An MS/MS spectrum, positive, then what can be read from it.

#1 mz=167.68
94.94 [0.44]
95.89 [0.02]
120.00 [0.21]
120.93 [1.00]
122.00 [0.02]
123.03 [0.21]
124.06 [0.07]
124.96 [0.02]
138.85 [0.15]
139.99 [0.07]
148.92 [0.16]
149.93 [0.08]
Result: Reads as inorganic or metal-containing ion. Observed at 8.5 min.

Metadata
Organism: Aspergillus flavus
MS platform: LTQ FT
Extract: acetonitrile:water
Treatment: monoculture (grown alone)
Dataset: Peanut Pathogen Interactions
Tags: Peanuts, Interactions
Repository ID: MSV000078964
